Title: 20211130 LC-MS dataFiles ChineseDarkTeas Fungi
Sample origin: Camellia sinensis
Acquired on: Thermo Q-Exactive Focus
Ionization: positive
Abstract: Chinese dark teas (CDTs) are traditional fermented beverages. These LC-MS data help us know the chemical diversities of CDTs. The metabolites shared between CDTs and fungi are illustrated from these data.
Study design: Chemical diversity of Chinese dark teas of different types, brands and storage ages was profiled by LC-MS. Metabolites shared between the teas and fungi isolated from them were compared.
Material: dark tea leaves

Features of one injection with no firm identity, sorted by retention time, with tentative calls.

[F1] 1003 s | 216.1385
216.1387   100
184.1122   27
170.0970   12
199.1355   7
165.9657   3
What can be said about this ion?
C14H18NO+; most likely C14H17NO as [M+H]+. No structure assigned. Likely class: Quinolines and derivatives.
Peak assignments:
170.0970 = C12H12N+
184.1122 = C13H14N+
199.1355 = C14H17N+•
216.1387 = precursor

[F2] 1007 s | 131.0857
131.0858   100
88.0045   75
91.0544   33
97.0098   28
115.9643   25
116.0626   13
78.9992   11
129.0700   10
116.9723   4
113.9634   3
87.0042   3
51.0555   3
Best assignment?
Tentative composition C10H11+.

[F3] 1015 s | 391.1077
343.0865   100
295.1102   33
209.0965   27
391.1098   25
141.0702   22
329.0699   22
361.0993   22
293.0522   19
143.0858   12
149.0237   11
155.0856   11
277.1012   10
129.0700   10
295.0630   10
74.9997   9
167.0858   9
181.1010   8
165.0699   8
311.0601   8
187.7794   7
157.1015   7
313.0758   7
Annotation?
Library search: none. Formula: undetermined. Fragments with one fitting formula: 157.1015 C12H13+, 155.0856 C12H11+, 143.0858 C11H11+, 141.0702 C11H9+, 129.0700 C10H9+.

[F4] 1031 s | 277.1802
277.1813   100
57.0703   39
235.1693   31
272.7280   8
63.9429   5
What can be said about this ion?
C17H25O3+; most likely C17H24O3 as [M+H]+. No structure assigned.
Peak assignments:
57.0703 = C4H9+
235.1693 = C15H23O2+
277.1813 = precursor

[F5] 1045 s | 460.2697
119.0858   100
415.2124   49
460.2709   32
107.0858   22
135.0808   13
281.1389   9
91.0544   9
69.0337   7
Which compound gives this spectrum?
Tentative composition C26H38NO6+. This scan alone may not settle the call.
Peak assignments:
69.0337 = C4H5O+
91.0544 = C7H7+
107.0858 = C8H11+
119.0858 = C9H11+
135.0808 = C9H11O+
281.1389 = C15H21O5+
415.2124 = C24H31O6+
460.2709 = precursor

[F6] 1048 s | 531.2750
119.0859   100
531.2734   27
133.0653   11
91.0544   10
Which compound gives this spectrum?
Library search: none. Formula candidates: C33H39O6+ 0.62. Assuming C33H39O6+: fragment formulas: 133.0653 C9H9O+, 119.0859 C9H11+, 91.0544 C7H7+.

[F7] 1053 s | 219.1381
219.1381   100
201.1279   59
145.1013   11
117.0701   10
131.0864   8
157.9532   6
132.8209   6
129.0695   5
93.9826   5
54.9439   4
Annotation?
Tentatively Pterosin B, Cc1cc2c(c(C)c1CCO)C(=O)C(C)C2 or a related isomer (C14H18O2, [M+H]+).
Peak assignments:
117.0701 = C9H9+
129.0695 = C10H9+
131.0864 = C10H11+
145.1013 = C11H13+
201.1279 = C14H17O+
219.1381 = precursor
Possible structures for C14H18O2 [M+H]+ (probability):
Pterosin B, Cc1cc2c(c(C)c1CCO)C(=O)C(C)C2: 0.43
5-ethyl-3-hydroxy-3,8-dimethyl-1,2-dihydroazulen-6-one, CCc1cc2c(c(C)cc1=O)CCC2(C)O: 0.03
other: 0.54

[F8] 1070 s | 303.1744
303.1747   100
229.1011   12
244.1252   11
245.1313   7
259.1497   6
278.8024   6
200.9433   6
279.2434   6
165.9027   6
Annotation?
Composition C22H23O+; not identified further. This scan alone may not settle the call.

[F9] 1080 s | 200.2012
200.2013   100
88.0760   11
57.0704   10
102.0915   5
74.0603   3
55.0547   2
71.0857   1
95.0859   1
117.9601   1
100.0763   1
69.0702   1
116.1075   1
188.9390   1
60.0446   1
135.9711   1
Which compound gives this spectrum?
Likely Dodecanamide, CCCCCCCCCCCC(N)=O or a close isomer (C12H25NO, [M+H]+). Likely class: Fatty Acyls.
Peak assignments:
55.0547 = C4H7+
57.0704 = C4H9+
60.0446 = C2H6NO+
69.0702 = C5H9+
71.0857 = C5H11+
74.0603 = C3H8NO+
88.0760 = C4H10NO+
95.0859 = C7H11+
100.0763 = C5H10NO+
102.0915 = C5H12NO+
116.1075 = C6H14NO+
200.2013 = precursor
Possible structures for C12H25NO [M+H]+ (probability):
Dodecanamide, CCCCCCCCCCCC(N)=O: 0.75
other: 0.25

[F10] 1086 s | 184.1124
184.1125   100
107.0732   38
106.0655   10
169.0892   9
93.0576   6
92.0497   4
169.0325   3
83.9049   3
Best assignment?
Tentatively 4-methyl-N-phenylaniline, Cc1ccc(Nc2ccccc2)cc1 or a related isomer (C13H13N, [M+H]+).
Peak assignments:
92.0497 = C6H6N+
93.0576 = C6H7N+•
106.0655 = C7H8N+
107.0732 = C7H9N+•
169.0892 = C12H11N+•
184.1125 = precursor

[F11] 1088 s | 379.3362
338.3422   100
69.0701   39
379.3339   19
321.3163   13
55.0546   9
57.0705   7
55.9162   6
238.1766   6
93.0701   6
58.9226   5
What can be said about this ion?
Tentative composition C28H43+. This scan alone may not settle the call. Some main peaks are unassigned, so the spectrum may be mixed.

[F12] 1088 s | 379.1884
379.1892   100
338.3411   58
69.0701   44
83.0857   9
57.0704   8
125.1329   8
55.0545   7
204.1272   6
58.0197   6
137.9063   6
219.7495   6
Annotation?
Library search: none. Formula: undetermined. Fragments with one fitting formula: 125.1329 C9H17+, 83.0857 C6H11+, 69.0701 C5H9+, 57.0704 C4H9+, 55.0545 C4H7+.

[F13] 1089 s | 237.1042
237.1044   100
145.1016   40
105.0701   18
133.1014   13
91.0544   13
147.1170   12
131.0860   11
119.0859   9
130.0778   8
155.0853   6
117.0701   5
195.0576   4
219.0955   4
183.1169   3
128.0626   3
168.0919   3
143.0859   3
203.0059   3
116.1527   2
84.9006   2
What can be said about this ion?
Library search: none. Formula candidates: C14H18ClO+ 0.70. Assuming C14H18ClO+: assigned ions: 195.0576 C11H12ClO+, 183.1169 C14H15+, 155.0853 C12H11+, 147.1170 C11H15+, 145.1016 C11H13+, 143.0859 C11H11+, 133.1014 C10H13+, 131.0860 C10H11+, 119.0859 C9H11+, 117.0701 C9H9+, 105.0701 C8H9+, 91.0544 C7H7+. Neutral losses: C3H6 to 195.0576.

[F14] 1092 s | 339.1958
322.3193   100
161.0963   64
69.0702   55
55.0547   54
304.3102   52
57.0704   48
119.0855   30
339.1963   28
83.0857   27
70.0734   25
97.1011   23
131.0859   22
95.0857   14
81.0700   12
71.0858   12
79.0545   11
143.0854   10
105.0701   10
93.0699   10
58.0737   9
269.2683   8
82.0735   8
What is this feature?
Composition C22H27O3+; not identified further. This ion alone may not settle the call.
Peak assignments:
55.0547 = C4H7+
57.0704 = C4H9+
69.0702 = C5H9+
71.0858 = C5H11+
79.0545 = C6H7+
81.0700 = C6H9+
83.0857 = C6H11+
93.0699 = C7H9+
95.0857 = C7H11+
97.1011 = C7H13+
105.0701 = C8H9+
119.0855 = C9H11+
131.0859 = C10H11+
143.0854 = C11H11+
161.0963 = C11H13O+
339.1963 = precursor

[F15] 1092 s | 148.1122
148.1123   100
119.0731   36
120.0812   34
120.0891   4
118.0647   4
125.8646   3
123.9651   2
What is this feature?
C10H14N+; most likely C10H13N as [M+H]+. No structure assigned.
Peak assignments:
118.0647 = C8H8N+
119.0731 = C8H9N+•
120.0812 = C8H10N+
148.1123 = precursor

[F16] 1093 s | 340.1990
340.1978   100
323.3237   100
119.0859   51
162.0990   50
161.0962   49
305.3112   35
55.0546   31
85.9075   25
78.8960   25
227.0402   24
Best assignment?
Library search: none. Formula: undetermined. Fragments with one fitting formula: 161.0962 C11H13O+, 119.0859 C9H11+, 55.0546 C4H7+.

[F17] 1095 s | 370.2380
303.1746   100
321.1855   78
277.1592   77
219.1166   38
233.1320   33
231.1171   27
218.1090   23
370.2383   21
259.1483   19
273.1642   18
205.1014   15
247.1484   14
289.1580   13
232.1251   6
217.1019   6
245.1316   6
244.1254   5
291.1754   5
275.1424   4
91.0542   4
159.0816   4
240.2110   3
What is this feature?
C23H32NO3+; most likely C23H28O3 as [M+NH4]+. No structure assigned.
Peak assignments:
259.1483 = C20H19+
273.1642 = C21H21+
277.1592 = C20H21O+
291.1754 = C21H23O+
303.1746 = C22H23O+
321.1855 = C22H25O2+
370.2383 = precursor

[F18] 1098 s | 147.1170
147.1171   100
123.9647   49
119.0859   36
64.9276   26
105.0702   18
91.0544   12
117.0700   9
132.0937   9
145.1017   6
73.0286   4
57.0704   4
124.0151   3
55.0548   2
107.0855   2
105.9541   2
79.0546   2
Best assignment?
Tentative composition C11H15+.
Peak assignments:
55.0548 = C4H7+
57.0704 = C4H9+
91.0544 = C7H7+
105.0702 = C8H9+
107.0855 = C8H11+
117.0700 = C9H9+
119.0859 = C9H11+
132.0937 = C10H12+•
147.1171 = precursor

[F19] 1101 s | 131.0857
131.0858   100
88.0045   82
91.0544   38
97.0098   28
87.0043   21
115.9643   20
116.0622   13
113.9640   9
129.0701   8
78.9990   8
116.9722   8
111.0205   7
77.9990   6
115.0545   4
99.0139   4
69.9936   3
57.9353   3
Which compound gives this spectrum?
Tentative composition C10H11+. Some main peaks are unassigned, so the spectrum may be mixed.

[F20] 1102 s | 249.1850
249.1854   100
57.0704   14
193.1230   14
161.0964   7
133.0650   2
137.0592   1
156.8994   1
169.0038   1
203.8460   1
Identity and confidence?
Tentatively 3',5'-Bis(tert-butyl)-4'-hydroxyacetophenone, CC(=O)c1cc(C(C)(C)C)c(O)c(C(C)(C)C)c1 (C16H24O2, [M+H]+).
Peak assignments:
57.0704 = C4H9+
133.0650 = C9H9O+
137.0592 = C8H9O2+
161.0964 = C11H13O+
193.1230 = C12H17O2+
249.1854 = precursor
Possible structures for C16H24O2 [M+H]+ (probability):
3',5'-Bis(tert-butyl)-4'-hydroxyacetophenone, CC(=O)c1cc(C(C)(C)C)c(O)c(C(C)(C)C)c1: 0.62
methyl 3,5-ditert-butylbenzoate, COC(=O)c1cc(C(C)(C)C)cc(C(C)(C)C)c1: 0.09
COC=C1C=CC(=O)C(C(C)(C)C)=C1C(C)(C)C: 0.03
other: 0.26

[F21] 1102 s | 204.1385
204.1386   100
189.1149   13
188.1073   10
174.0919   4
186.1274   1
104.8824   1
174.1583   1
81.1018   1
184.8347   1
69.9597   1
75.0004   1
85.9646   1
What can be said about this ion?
C13H18NO+; most likely C13H17NO as [M+H]+. No structure assigned.
Peak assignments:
174.0919 = C11H12NO+
186.1274 = C13H16N+
188.1073 = C12H14NO+
189.1149 = C12H15NO+•
204.1386 = precursor

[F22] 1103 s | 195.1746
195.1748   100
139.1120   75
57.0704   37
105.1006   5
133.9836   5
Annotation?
C13H23O+; most likely C13H22O as [M+H]+. No structure assigned.
Peak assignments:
57.0704 = C4H9+
139.1120 = C9H15O+
195.1748 = precursor
Possible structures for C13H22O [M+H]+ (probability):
6-methyl-5-methylidene-2-(2-methylpropoxy)hepta-1,3-diene, C=C(C=CC(=C)C(C)C)OCC(C)C: 0.06
3-butan-2-yl-2,4,4-trimethylcyclohex-2-en-1-one, CCC(C)C1=C(C)C(=O)CCC1(C)C: 0.04
other: 0.90
